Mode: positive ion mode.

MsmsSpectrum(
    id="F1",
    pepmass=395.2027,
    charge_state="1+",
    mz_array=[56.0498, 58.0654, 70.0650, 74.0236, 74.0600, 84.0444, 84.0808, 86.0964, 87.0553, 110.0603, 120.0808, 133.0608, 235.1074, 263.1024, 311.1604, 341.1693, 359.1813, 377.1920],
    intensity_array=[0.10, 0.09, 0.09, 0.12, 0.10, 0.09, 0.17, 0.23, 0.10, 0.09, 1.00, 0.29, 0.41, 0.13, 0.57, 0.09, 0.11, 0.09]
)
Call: Ion formula probably C16H31N2O9+. Retention time: 127 s.
Peak formulas, by exact mass: 56.0498 = C3H6N+ | 58.0654 = C3H8N+ | 70.0650 = C4H8N+ | 74.0236 = C2H4NO2+ | 74.0600 = C3H8NO+ | 84.0444 = C4H6NO+ | 84.0808 = C5H10N+ | 86.0964 = C5H12N+ | 87.0553 = C3H7N2O+ | 110.0603 = C6H8NO+ | 120.0808 = C8H10N+ | 133.0608 = C4H9N2O3+ | 263.1024 = C13H15N2O4+ | 311.1604 = C15H23N2O5+ | 359.1813 = C16H27N2O7+ | 377.1920 = C16H29N2O8+

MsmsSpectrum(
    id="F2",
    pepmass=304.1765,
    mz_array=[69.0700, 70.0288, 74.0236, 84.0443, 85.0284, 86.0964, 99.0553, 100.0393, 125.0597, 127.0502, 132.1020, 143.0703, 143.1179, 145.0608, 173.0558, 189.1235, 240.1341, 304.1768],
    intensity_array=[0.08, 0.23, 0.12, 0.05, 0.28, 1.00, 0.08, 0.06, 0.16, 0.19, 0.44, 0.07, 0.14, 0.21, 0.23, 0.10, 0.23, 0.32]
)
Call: Tentatively the lipid CAR 7:1;O2 (C14H25NO6, [M+H]+). A better scan would help confirm this. Retention time: 176 s.
Peak formulas, by exact mass: 69.0700 = C5H9+ | 70.0288 = C3H4NO+ | 74.0236 = C2H4NO2+ | 84.0443 = C4H6NO+ | 85.0284 = C4H5O2+ | 86.0964 = C5H12N+ | 100.0393 = C4H6NO2+ | 125.0597 = C7H9O2+ | 132.1020 = C6H14NO2+ | 143.0703 = C7H11O3+ | 304.1768 = C14H26NO6+ precursor

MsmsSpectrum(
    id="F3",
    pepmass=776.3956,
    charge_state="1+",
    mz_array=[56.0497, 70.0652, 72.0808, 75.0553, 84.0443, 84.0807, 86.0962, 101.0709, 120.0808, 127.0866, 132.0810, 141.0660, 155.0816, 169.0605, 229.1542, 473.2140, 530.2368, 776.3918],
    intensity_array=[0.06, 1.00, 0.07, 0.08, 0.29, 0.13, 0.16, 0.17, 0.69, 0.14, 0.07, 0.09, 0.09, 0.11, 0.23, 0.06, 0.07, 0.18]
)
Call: By mass alone: 169.0605 C7H9N2O3+, 155.0816 C7H11N2O2+, 141.0660 C6H9N2O2+, 132.0810 C9H10N+, 127.0866 C6H11N2O+, 120.0808 C8H10N+, 101.0709 C4H9N2O+, 86.0962 C5H12N+, 84.0807 C5H10N+, 84.0443 C4H6NO+, 75.0553 C2H7N2O+, 72.0808 C4H10N+, 70.0652 C4H8N+, 56.0497 C3H6N+. Often a marker: 120.0808 (phenylalanine immonium), 86.0962 (leucine or isoleucine immonium), 84.0443 (glutamate or glutamine fragment); isomers are possible. No confident formula. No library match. Retention time: 233 s.

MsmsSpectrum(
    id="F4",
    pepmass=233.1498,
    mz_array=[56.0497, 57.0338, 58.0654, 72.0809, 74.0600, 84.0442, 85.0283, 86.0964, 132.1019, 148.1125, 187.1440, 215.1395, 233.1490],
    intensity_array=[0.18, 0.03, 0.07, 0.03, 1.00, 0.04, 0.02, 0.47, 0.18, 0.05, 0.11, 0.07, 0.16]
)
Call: C10H21N2O4+; most likely C10H20N2O4 as [M+H]+. No structure assigned. Likely class: Carboxylic acids and derivatives. Retention time: 136 s.
Ranked candidates for C10H20N2O4 [M+H]+: Threonylleucine, CC(C)CC(NC(=O)C(N)C(C)O)C(=O)O, p=0.30 | Thr-Ile, CCC(C)C(NC(=O)C(N)C(C)O)C(=O)O, p=0.10 | other, p=0.60
Peak formulas, by exact mass: 56.0497 = C3H6N+ | 58.0654 = C3H8N+ | 74.0600 = C3H8NO+ | 86.0964 = C5H12N+ | 132.1019 = C6H14NO2+ | 187.1440 = C9H19N2O2+ | 215.1395 = C10H19N2O3+ | 233.1490 = C10H21N2O4+ precursor

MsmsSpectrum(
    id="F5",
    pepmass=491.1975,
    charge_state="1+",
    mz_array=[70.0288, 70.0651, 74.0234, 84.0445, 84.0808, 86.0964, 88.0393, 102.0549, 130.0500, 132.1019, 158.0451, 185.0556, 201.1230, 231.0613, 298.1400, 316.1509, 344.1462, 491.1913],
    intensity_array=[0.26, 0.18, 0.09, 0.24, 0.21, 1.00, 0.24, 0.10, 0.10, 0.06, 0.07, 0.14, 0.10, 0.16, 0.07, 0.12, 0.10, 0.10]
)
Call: C19H31N4O11+; most likely C19H30N4O11 as [M+H]+. No structure assigned. Retention time: 180 s.
Ranked candidates for C19H30N4O11 [M+H]+: CC(C)CC(NC(=O)C(CC(=O)O)NC(=O)C(N)CC(=O)O)C(=O)NC(CCC(=O)O)C(=O)O (in silico), p=0.07 | Asp-Leu-Glu-Asp, CC(C)CC(NC(=O)C(N)CC(=O)O)C(=O)NC(CCC(=O)O)C(=O)NC(CC(=O)O)C(=O)O, p=0.03 | other, p=0.90
Peak formulas, by exact mass: 70.0288 = C3H4NO+ | 70.0651 = C4H8N+ | 74.0234 = C2H4NO2+ | 84.0445 = C4H6NO+ | 84.0808 = C5H10N+ | 86.0964 = C5H12N+ | 88.0393 = C3H6NO2+ | 102.0549 = C4H8NO2+ | 130.0500 = C5H8NO3+ | 132.1019 = C6H14NO2+ | 158.0451 = C6H8NO4+ | 185.0556 = C7H9N2O4+ | 201.1230 = C9H17N2O3+ | 231.0613 = C8H11N2O6+ | 298.1400 = C13H20N3O5+ | 316.1509 = C13H22N3O6+ | 344.1462 = C14H22N3O7+

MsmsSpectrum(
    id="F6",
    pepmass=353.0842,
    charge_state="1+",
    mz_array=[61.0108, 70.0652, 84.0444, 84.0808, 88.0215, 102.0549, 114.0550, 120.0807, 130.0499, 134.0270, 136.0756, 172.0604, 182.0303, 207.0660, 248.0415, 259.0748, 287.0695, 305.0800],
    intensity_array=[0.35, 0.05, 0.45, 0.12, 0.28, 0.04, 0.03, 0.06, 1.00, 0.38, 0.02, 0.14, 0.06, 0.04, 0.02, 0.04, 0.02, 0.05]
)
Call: C12H21N2O6S2+; most likely C12H20N2O6S2 as [M+H]+. No structure assigned. Likely class: Carboxylic acids and derivatives. Retention time: 210 s.
Ranked candidates for C12H20N2O6S2 [M+H]+: CSCSCC(NC(=O)CCC(NC(C)=O)C(=O)O)C(=O)O (in silico), p=0.17 | other, p=0.83
Peak formulas, by exact mass: 61.0108 = C2H5S+ | 70.0652 = C4H8N+ | 84.0444 = C4H6NO+ | 84.0808 = C5H10N+ | 88.0215 = C3H6NS+ | 120.0807 = C8H10N+ | 130.0499 = C5H8NO3+ | 134.0270 = C4H8NO2S+ | 172.0604 = C7H10NO4+ | 182.0303 = C5H12NO2S2+ | 207.0660 = C11H11O4+ | 305.0800 = C11H17N2O6S+

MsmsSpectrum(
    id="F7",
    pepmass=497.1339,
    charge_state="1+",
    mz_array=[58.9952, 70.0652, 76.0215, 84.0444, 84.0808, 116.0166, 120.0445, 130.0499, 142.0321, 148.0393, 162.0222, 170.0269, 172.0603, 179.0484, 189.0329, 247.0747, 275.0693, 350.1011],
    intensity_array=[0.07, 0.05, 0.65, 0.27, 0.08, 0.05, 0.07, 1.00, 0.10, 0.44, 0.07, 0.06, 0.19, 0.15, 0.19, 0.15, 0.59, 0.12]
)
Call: C20H25N4O9S+; most likely C20H24N4O9S as [M+H]+. No structure assigned. Likely class: Carboxylic acids and derivatives. Retention time: 228 s.
Peak formulas, by exact mass: 58.9952 = C2H3S+ | 70.0652 = C4H8N+ | 76.0215 = C2H6NS+ | 84.0444 = C4H6NO+ | 84.0808 = C5H10N+ | 116.0166 = C4H6NOS+ | 120.0445 = C7H6NO+ | 130.0499 = C5H8NO3+ | 142.0321 = C6H8NOS+ | 148.0393 = C8H6NO2+ | 162.0222 = C5H8NO3S+ | 170.0269 = C7H8NO2S+ | 172.0603 = C7H10NO4+ | 350.1011 = C12H20N3O7S+

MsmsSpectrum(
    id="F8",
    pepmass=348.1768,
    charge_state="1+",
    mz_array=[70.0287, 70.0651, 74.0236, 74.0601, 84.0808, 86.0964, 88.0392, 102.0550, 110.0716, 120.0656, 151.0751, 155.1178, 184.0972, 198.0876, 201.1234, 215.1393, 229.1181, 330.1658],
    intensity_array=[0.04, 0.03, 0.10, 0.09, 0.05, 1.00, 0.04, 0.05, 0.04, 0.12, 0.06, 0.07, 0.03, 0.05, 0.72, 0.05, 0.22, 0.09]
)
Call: Tentatively Ile-Asp-Thr, CCC(C)C(N)C(=O)NC(CC(=O)O)C(=O)NC(C(=O)O)C(C)O or a related isomer (C14H25N3O7, [M+H]+). Likely class: Polypeptides. Retention time: 170 s.
Ranked candidates for C14H25N3O7 [M+H]+: Ile-Asp-Thr, CCC(C)C(N)C(=O)NC(CC(=O)O)C(=O)NC(C(=O)O)C(C)O, p=0.35 | Leu-Asp-Thr, CC(C)CC(N)C(=O)NC(CC(=O)O)C(=O)NC(C(=O)O)C(C)O, p=0.05 | other, p=0.60
Peak formulas, by exact mass: 74.0236 = C2H4NO2+ | 74.0601 = C3H8NO+ | 84.0808 = C5H10N+ | 86.0964 = C5H12N+ | 88.0392 = C3H6NO2+ | 102.0550 = C4H8NO2+ | 110.0716 = C5H8N3+ | 120.0656 = C4H10NO3+ | 151.0751 = C9H11O2+ | 155.1178 = C8H15N2O+ | 198.0876 = C8H12N3O3+ | 201.1234 = C9H17N2O3+ | 215.1393 = C10H19N2O3+ | 229.1181 = C10H17N2O4+ | 330.1658 = C14H24N3O6+

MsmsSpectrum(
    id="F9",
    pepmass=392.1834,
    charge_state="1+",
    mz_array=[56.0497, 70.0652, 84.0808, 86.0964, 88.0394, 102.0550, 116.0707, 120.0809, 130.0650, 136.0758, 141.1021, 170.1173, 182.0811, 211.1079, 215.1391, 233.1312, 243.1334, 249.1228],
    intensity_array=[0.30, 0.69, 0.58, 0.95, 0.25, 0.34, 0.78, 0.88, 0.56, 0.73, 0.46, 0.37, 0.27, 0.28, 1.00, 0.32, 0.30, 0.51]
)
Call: C16H30N3O6S+; most likely C16H29N3O6S as [M+H]+. No structure assigned. Likely class: Polypeptides. Retention time: 238 s.
Peak formulas, by exact mass: 56.0497 = C3H6N+ | 70.0652 = C4H8N+ | 84.0808 = C5H10N+ | 86.0964 = C5H12N+ | 88.0394 = C3H6NO2+ | 102.0550 = C4H8NO2+ | 116.0707 = C5H10NO2+ | 120.0809 = C8H10N+ | 130.0650 = C9H8N+ | 136.0758 = C8H10NO+ | 141.1021 = C7H13N2O+ | 170.1173 = C9H16NO2+ | 182.0811 = C9H12NO3+ | 211.1079 = C10H15N2O3+ | 215.1391 = C10H19N2O3+ | 233.1312 = C10H21N2O2S+ | 243.1334 = C11H19N2O4+ | 249.1228 = C13H17N2O3+

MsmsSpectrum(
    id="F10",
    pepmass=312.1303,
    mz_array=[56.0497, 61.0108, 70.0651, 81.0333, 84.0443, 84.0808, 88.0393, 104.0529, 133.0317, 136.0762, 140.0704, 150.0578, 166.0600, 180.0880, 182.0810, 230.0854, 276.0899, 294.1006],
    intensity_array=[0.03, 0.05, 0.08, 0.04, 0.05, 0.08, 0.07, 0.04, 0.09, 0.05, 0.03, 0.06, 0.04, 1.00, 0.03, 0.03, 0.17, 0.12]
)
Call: C12H18N5O5+; most likely C12H17N5O5 as [M+H]+. No structure assigned. Likely class: Purine nucleosides. Retention time: 85 s.
Ranked candidates for C12H17N5O5 [M+H]+: N2,N2-Dimethylguanosine, CN(C)c1nc2c(ncn2C2OC(CO)C(O)C2O)c(=O)[nH]1, p=0.28 | COC1OC(n2cnc3c(=O)[nH]c(N(C)C)nc32)C(O)C1O, p=0.05 | other, p=0.67
Peak formulas, by exact mass: 70.0651 = C4H8N+ | 81.0333 = C5H5O+ | 84.0443 = C4H6NO+ | 84.0808 = C5H10N+ | 88.0393 = C3H6NO2+ | 136.0762 = C8H10NO+ | 180.0880 = C7H10N5O+

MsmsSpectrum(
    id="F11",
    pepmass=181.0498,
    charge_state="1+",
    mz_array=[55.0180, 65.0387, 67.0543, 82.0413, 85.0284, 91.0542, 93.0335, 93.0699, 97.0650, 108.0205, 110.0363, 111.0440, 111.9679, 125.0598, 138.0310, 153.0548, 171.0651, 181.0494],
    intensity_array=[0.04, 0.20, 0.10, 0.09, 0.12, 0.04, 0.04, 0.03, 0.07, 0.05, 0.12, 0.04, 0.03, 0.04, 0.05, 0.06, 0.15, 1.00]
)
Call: [M+H-H2O]+ of C9H10O5, probably Syringic acid, COc1cc(C(=O)O)cc(OC)c1O. Likely class: Benzene and substituted derivatives. Retention time: 138 s.
Ranked candidates for C9H10O5 [M+H-H2O]+: Syringic acid, COc1cc(C(=O)O)cc(OC)c1O, p=0.72 | 3-Hydroxy-4,5-dimethoxybenzoic acid, COc1cc(C(=O)O)cc(O)c1OC, p=0.05 | other, p=0.23
Peak formulas, by exact mass: 55.0180 = C3H3O+ | 65.0387 = C5H5+ | 67.0543 = C5H7+ | 85.0284 = C4H5O2+ | 91.0542 = C7H7+ | 93.0335 = C6H5O+ | 93.0699 = C7H9+ | 97.0650 = C6H9O+ | 108.0205 = C6H4O2+• | 110.0363 = C6H6O2+• | 111.0440 = C6H7O2+ | 125.0598 = C7H9O2+ | 138.0310 = C7H6O3+• | 153.0548 = C8H9O3+ | 181.0494 = C9H9O4+ precursor

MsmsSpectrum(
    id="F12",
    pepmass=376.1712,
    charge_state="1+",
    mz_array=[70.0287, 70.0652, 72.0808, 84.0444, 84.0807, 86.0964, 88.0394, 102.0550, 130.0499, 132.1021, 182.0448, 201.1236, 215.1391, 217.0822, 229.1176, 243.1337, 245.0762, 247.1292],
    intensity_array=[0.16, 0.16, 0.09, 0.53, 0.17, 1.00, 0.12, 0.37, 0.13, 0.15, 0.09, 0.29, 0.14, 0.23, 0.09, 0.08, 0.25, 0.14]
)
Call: Tentatively Glu-Asp-Ile, CCC(C)C(NC(=O)C(CC(=O)O)NC(=O)C(N)CCC(=O)O)C(=O)O or a related isomer (C15H25N3O8, [M+H]+). Likely class: Polypeptides. Retention time: 174 s.
Ranked candidates for C15H25N3O8 [M+H]+: Glu-Asp-Ile, CCC(C)C(NC(=O)C(CC(=O)O)NC(=O)C(N)CCC(=O)O)C(=O)O, p=0.28 | Glu-Asp-Leu, CC(C)CC(NC(=O)C(CC(=O)O)NC(=O)C(N)CCC(=O)O)C(=O)O, p=0.05 | other, p=0.67
Peak formulas, by exact mass: 70.0287 = C3H4NO+ | 70.0652 = C4H8N+ | 72.0808 = C4H10N+ | 84.0444 = C4H6NO+ | 84.0807 = C5H10N+ | 86.0964 = C5H12N+ | 88.0394 = C3H6NO2+ | 102.0550 = C4H8NO2+ | 130.0499 = C5H8NO3+ | 132.1021 = C6H14NO2+ | 182.0448 = C8H8NO4+ | 201.1236 = C9H17N2O3+ | 215.1391 = C10H19N2O3+ | 217.0822 = C8H13N2O5+ | 229.1176 = C10H17N2O4+ | 243.1337 = C11H19N2O4+ | 245.0762 = C9H13N2O6+ | 247.1292 = C10H19N2O5+

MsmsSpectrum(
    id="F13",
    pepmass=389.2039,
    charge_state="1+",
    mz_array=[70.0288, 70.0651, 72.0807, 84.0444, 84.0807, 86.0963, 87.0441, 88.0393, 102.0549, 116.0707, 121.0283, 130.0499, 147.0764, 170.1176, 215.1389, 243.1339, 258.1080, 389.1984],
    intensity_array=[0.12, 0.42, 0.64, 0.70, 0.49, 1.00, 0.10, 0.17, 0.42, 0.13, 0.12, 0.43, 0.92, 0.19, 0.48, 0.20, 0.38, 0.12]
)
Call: Tentatively Leu-Glu-Gln, CC(C)CC(N)C(=O)NC(CCC(=O)O)C(=O)NC(CCC(N)=O)C(=O)O or a related isomer (C16H28N4O7, [M+H]+). Retention time: 185 s.
Peak formulas, by exact mass: 70.0288 = C3H4NO+ | 70.0651 = C4H8N+ | 72.0807 = C4H10N+ | 84.0444 = C4H6NO+ | 84.0807 = C5H10N+ | 86.0963 = C5H12N+ | 87.0441 = C4H7O2+ | 88.0393 = C3H6NO2+ | 102.0549 = C4H8NO2+ | 116.0707 = C5H10NO2+ | 121.0283 = C7H5O2+ | 130.0499 = C5H8NO3+ | 147.0764 = C5H11N2O3+ | 170.1176 = C9H16NO2+ | 215.1389 = C10H19N2O3+ | 243.1339 = C11H19N2O4+ | 258.1080 = C10H16N3O5+ | 389.1984 = C16H29N4O7+ precursor

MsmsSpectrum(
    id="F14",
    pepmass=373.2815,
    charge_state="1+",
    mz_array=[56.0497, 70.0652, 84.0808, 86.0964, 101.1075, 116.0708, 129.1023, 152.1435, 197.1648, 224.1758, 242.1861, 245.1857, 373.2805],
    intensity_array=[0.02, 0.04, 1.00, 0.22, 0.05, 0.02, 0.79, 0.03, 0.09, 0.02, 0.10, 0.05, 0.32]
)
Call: Tentatively Leu-Lys-Leu, CC(C)CC(N)C(=O)NC(CCCCN)C(=O)NC(CC(C)C)C(=O)O or a related isomer (C18H36N4O4, [M+H]+). Likely class: Polypeptides. Retention time: 197 s.
Peak formulas, by exact mass: 70.0652 = C4H8N+ | 84.0808 = C5H10N+ | 86.0964 = C5H12N+ | 101.1075 = C5H13N2+ | 129.1023 = C6H13N2O+ | 197.1648 = C11H21N2O+ | 242.1861 = C12H24N3O2+ | 245.1857 = C12H25N2O3+ | 373.2805 = C18H37N4O4+ precursor

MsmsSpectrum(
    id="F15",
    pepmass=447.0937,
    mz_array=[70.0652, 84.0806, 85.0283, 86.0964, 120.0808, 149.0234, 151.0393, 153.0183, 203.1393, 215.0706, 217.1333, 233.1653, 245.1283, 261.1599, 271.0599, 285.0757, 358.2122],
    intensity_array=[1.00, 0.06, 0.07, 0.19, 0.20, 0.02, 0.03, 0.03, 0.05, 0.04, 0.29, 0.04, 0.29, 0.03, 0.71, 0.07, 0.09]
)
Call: By mass alone: 120.0808 C8H10N+, 86.0964 C5H12N+, 85.0283 C4H5O2+, 84.0806 C5H10N+, 70.0652 C4H8N+. Often a marker: 120.0808 (phenylalanine immonium), 86.0964 (leucine or isoleucine immonium), 70.0652 (proline immonium); isomers are possible. No confident formula. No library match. Retention time: 247 s.

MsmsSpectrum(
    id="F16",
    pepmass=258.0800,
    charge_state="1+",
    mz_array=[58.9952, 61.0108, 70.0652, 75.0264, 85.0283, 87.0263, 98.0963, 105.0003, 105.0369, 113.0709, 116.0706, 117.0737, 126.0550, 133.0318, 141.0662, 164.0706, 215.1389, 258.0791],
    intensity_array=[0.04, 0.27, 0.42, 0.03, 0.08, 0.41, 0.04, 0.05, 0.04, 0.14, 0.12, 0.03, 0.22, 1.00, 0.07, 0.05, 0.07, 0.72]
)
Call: Ion formula probably C11H16NO4S+. Retention time: 205 s.
Ranked candidates for C11H15NO4S [M+H]+: CSCCC(C(=O)O)n1ccc(=O)c(O)c1C, p=0.35 | CSCCC(C(=O)O)n1c(C)cc(O)cc1=O, p=0.12 | other, p=0.53
Peak formulas, by exact mass: 61.0108 = C2H5S+ | 70.0652 = C4H8N+ | 85.0283 = C4H5O2+ | 87.0263 = C4H7S+ | 105.0003 = C3H5O2S+ | 116.0706 = C5H10NO2+ | 126.0550 = C6H8NO2+ | 133.0318 = C5H9O2S+ | 164.0706 = C9H10NO2+ | 258.0791 = C11H16NO4S+ precursor

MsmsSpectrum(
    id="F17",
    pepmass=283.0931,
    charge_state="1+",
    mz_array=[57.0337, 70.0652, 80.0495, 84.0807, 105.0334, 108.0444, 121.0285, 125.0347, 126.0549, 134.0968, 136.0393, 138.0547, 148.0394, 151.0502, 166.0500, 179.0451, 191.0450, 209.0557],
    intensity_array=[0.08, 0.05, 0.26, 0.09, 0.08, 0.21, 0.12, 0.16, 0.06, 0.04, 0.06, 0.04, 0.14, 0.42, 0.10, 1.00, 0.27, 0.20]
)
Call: C12H15N2O6+; most likely C12H14N2O6 as [M+H]+. No structure assigned. Retention time: 184 s.
Peak formulas, by exact mass: 57.0337 = C3H5O+ | 70.0652 = C4H8N+ | 80.0495 = C5H6N+ | 84.0807 = C5H10N+ | 105.0334 = C7H5O+ | 108.0444 = C6H6NO+ | 121.0285 = C7H5O2+ | 125.0347 = C5H5N2O2+ | 126.0549 = C6H8NO2+ | 134.0968 = C9H12N+ | 136.0393 = C7H6NO2+ | 138.0547 = C7H8NO2+ | 148.0394 = C8H6NO2+ | 151.0502 = C7H7N2O2+ | 166.0500 = C8H8NO3+ | 179.0451 = C8H7N2O3+ | 191.0450 = C9H7N2O3+ | 209.0557 = C9H9N2O4+

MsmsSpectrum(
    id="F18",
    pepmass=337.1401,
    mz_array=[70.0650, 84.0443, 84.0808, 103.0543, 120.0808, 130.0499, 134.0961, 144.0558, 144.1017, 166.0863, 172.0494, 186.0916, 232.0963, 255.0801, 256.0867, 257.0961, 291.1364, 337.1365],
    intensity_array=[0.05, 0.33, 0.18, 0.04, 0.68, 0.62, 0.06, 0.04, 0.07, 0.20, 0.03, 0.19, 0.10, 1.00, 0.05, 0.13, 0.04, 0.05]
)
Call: C16H21N2O6+; most likely C16H20N2O6 as [M+H]+. No structure assigned. Likely class: Carboxylic acids and derivatives. Retention time: 237 s.
Ranked candidates for C16H20N2O6 [M+H]+: CC(=O)NC(CCC(=O)NC(Cc1ccccc1)C(=O)O)C(=O)O (in silico), p=0.16 | CC(=O)NC(Cc1ccccc1)C(=O)NC(CCC(=O)O)C(=O)O, p=0.07 | other, p=0.77
Peak formulas, by exact mass: 70.0650 = C4H8N+ | 84.0443 = C4H6NO+ | 84.0808 = C5H10N+ | 120.0808 = C8H10N+ | 130.0499 = C5H8NO3+ | 134.0961 = C9H12N+ | 144.1017 = C7H14NO2+ | 166.0863 = C9H12NO2+ | 186.0916 = C12H12NO+ | 232.0963 = C13H14NO3+ | 337.1365 = C16H21N2O6+ precursor

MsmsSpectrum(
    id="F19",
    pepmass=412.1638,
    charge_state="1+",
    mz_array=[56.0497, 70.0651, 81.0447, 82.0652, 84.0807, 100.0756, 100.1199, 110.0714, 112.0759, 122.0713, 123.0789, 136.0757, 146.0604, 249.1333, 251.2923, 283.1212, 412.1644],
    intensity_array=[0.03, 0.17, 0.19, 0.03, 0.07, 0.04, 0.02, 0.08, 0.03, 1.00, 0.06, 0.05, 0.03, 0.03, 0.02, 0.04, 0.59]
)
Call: By mass alone: 136.0757 C8H10NO+, 122.0713 C6H8N3+, 110.0714 C5H8N3+, 84.0807 C5H10N+, 81.0447 C4H5N2+, 70.0651 C4H8N+. Often a marker: 70.0651 (proline immonium); isomers are possible. Formula candidates: C23H23N3NaO3+ (score 0.18, explains 86%). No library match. Retention time: 115 s.

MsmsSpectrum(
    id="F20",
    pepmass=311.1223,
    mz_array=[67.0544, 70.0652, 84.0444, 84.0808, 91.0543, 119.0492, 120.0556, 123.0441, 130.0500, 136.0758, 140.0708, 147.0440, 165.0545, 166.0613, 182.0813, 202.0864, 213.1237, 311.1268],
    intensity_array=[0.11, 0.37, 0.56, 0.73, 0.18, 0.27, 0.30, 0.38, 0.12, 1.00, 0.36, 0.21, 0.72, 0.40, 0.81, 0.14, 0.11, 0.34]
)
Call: Likely Glutamyltyrosine, NC(CCC(=O)NC(Cc1ccc(O)cc1)C(=O)O)C(=O)O or a close isomer (C14H18N2O6, [M+H]+). Retention time: 85 s.
Ranked candidates for C14H18N2O6 [M+H]+: Glutamyltyrosine, NC(CCC(=O)NC(Cc1ccc(O)cc1)C(=O)O)C(=O)O, p=0.43 | alpha-Glutamyl-Tyrosine, NC(CCC(=O)O)C(=O)NC(Cc1ccc(O)cc1)C(=O)O, p=0.06 | other, p=0.51
Peak formulas, by exact mass: 67.0544 = C5H7+ | 70.0652 = C4H8N+ | 84.0444 = C4H6NO+ | 84.0808 = C5H10N+ | 91.0543 = C7H7+ | 119.0492 = C8H7O+ | 123.0441 = C7H7O2+ | 130.0500 = C5H8NO3+ | 136.0758 = C8H10NO+ | 140.0708 = C7H10NO2+ | 147.0440 = C9H7O2+ | 165.0545 = C9H9O3+ | 182.0813 = C9H12NO3+ | 202.0864 = C12H12NO2+ | 213.1237 = C10H17N2O3+ | 311.1268 = C14H19N2O6+ precursor

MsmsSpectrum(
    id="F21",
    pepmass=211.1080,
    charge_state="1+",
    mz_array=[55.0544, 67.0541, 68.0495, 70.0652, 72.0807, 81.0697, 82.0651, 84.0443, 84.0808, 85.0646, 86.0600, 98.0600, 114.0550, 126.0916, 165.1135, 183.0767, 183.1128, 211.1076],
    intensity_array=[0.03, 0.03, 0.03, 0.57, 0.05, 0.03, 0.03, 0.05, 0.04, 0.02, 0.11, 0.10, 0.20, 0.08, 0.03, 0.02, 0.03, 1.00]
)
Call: Tentatively Cyclic-Pro-hyp, O=C1C2CC(O)CN2C(=O)C2CCCN12 or a related isomer (C10H14N2O3, [M+H]+). Likely class: Carboxylic acids and derivatives. Retention time: 87 s.
Ranked candidates for C10H14N2O3 [M+H]+: Cyclic-Pro-hyp, O=C1C2CC(O)CN2C(=O)C2CCCN12, p=0.52 | other, p=0.48
Peak formulas, by exact mass: 55.0544 = C4H7+ | 67.0541 = C5H7+ | 68.0495 = C4H6N+ | 70.0652 = C4H8N+ | 72.0807 = C4H10N+ | 81.0697 = C6H9+ | 82.0651 = C5H8N+ | 84.0443 = C4H6NO+ | 84.0808 = C5H10N+ | 86.0600 = C4H8NO+ | 98.0600 = C5H8NO+ | 114.0550 = C5H8NO2+ | 126.0916 = C7H12NO+ | 183.1128 = C9H15N2O2+ | 211.1076 = C10H15N2O3+ precursor

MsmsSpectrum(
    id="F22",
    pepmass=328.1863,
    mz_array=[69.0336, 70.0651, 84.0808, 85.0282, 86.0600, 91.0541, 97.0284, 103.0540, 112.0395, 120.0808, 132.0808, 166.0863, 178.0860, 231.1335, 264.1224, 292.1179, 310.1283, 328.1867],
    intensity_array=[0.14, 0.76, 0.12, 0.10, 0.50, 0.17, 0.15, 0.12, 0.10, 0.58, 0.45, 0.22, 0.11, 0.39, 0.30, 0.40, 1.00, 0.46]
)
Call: C15H26N3O5+; most likely C15H25N3O5 as [M+H]+. No structure assigned. Retention time: 94 s.
Ranked candidates for C15H25N3O5 [M+H]+: CC(C)C(NC(=O)C1CC(O)CN1C(=O)C1CCCN1)C(=O)O (in silico), p=0.15 | other, p=0.85
Peak formulas, by exact mass: 69.0336 = C4H5O+ | 70.0651 = C4H8N+ | 84.0808 = C5H10N+ | 85.0282 = C4H5O2+ | 86.0600 = C4H8NO+ | 91.0541 = C7H7+ | 97.0284 = C5H5O2+ | 103.0540 = C8H7+ | 112.0395 = C5H6NO2+ | 120.0808 = C8H10N+ | 132.0808 = C9H10N+ | 166.0863 = C9H12NO2+ | 178.0860 = C10H12NO2+ | 231.1335 = C10H19N2O4+ | 264.1224 = C14H18NO4+ | 328.1867 = C15H26N3O5+ precursor

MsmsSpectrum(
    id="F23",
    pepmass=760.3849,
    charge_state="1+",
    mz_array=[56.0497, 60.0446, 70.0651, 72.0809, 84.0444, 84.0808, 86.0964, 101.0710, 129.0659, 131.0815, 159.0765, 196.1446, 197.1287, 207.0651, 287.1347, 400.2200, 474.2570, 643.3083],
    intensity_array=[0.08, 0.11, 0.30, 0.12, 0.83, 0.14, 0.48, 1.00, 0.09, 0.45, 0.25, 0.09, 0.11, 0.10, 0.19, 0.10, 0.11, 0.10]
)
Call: By mass alone: 159.0765 C6H11N2O3+, 131.0815 C5H11N2O2+, 129.0659 C5H9N2O2+, 101.0710 C4H9N2O+, 86.0964 C5H12N+, 84.0808 C5H10N+, 84.0444 C4H6NO+, 72.0809 C4H10N+, 70.0651 C4H8N+, 60.0446 C2H6NO+, 56.0497 C3H6N+. Often a marker: 86.0964 (leucine or isoleucine immonium), 84.0444 (glutamate or glutamine fragment), 70.0651 (proline immonium); isomers are possible. No confident formula. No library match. Retention time: 219 s.

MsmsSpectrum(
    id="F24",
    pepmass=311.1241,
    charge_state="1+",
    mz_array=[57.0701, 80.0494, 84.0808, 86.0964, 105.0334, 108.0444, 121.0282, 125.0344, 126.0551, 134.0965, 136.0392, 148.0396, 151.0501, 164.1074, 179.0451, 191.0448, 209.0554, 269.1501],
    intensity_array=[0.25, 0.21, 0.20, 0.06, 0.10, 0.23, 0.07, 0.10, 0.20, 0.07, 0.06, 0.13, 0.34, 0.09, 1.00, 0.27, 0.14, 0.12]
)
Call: C14H19N2O6+; most likely C14H18N2O6 as [M+H]+. No structure assigned. Retention time: 244 s.
Peak formulas, by exact mass: 57.0701 = C4H9+ | 80.0494 = C5H6N+ | 84.0808 = C5H10N+ | 86.0964 = C5H12N+ | 105.0334 = C7H5O+ | 108.0444 = C6H6NO+ | 121.0282 = C7H5O2+ | 125.0344 = C5H5N2O2+ | 126.0551 = C6H8NO2+ | 134.0965 = C9H12N+ | 136.0392 = C7H6NO2+ | 148.0396 = C8H6NO2+ | 151.0501 = C7H7N2O2+ | 164.1074 = C10H14NO+ | 179.0451 = C8H7N2O3+ | 191.0448 = C9H7N2O3+ | 209.0554 = C9H9N2O4+

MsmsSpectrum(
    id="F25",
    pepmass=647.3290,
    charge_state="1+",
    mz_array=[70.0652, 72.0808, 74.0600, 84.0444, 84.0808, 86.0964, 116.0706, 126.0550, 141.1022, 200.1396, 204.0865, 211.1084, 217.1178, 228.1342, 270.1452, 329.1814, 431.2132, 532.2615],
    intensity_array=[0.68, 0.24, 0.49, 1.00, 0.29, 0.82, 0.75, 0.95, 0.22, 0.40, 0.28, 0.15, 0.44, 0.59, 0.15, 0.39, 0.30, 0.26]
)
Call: By mass alone: 141.1022 C7H13N2O+, 126.0550 C6H8NO2+, 116.0706 C5H10NO2+, 86.0964 C5H12N+, 84.0808 C5H10N+, 84.0444 C4H6NO+, 74.0600 C3H8NO+, 72.0808 C4H10N+, 70.0652 C4H8N+. Often a marker: 86.0964 (leucine or isoleucine immonium), 84.0808 (lysine or pipecolate immonium), 84.0444 (glutamate or glutamine fragment); isomers are possible. Formula candidates: C32H47N4O10+ (score 0.18, explains 96%). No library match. Retention time: 200 s.

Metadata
Organism or sample type: Mus musculus
MS platform: Q Exactive
Sample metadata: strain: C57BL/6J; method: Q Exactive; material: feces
Project: Hyperglycemic Gut Antibiotic Resilience
